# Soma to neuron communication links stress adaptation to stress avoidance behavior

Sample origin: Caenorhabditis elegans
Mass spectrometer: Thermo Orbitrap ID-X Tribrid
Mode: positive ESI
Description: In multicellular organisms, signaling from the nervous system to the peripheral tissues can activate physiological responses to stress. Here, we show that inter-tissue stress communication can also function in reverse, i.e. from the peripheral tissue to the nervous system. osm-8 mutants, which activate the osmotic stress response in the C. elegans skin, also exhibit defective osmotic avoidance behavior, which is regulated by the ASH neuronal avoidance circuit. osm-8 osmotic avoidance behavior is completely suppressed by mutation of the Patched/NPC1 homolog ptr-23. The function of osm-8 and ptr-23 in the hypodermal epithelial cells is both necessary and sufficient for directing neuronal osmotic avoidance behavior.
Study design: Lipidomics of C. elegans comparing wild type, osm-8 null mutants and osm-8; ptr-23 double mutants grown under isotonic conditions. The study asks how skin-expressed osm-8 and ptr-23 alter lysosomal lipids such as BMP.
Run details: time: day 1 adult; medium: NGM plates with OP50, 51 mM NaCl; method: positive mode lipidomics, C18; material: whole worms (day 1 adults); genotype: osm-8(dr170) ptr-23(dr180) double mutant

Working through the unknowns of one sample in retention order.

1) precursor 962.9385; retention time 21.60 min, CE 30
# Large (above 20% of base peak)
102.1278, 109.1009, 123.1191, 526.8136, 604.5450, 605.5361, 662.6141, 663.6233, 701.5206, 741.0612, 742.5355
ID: By mass alone: 109.1009 C8H13+, 102.1278 C6H16N+. The spectrum may be mixed.

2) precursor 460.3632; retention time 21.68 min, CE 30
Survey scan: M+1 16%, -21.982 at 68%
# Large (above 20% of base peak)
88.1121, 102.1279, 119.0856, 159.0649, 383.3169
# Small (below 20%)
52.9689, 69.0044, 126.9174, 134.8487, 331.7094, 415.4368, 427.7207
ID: The ion is C25H50NO6+. This scan alone may not settle the call. (p = 0.97).
Annotated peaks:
  159.0649 = C7H11O4+
  119.0856 = C9H11+

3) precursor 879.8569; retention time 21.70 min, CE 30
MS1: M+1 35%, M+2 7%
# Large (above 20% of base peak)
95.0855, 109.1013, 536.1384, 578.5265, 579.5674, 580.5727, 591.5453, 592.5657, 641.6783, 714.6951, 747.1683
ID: The ion is C56H112NO5+. The selected precursor is its M+1 isotope peak.

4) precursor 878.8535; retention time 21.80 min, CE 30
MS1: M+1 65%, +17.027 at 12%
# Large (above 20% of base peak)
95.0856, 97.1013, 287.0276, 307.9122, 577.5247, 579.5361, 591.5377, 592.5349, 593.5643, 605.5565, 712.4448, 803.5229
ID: Ion formula probably C56H112NO5+. Much of the strong signal is not assigned to this ion.

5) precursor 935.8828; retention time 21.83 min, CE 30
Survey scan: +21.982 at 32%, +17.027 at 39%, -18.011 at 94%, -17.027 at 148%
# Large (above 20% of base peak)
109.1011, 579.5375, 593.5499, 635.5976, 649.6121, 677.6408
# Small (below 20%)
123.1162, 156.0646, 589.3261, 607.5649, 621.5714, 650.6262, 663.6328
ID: Ion formula probably C59H116NO6+.

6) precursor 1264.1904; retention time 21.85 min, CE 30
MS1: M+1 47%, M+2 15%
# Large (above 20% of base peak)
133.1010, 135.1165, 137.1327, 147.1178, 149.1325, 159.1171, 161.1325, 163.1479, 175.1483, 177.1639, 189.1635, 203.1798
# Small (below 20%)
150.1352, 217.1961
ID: By mass alone: 163.1479 C12H19+, 161.1325 C12H17+, 149.1325 C11H17+, 137.1327 C10H17+, 135.1165 C10H15+, 133.1010 C10H13+.

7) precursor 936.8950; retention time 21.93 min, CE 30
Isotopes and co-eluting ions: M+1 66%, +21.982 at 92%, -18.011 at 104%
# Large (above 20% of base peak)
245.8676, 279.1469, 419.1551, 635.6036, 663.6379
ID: Ion formula probably C59H118NO6+.

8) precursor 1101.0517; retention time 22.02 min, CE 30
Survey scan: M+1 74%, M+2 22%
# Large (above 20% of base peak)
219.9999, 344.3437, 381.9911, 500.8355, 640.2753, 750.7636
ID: Ion formula probably C71H138NO6+.
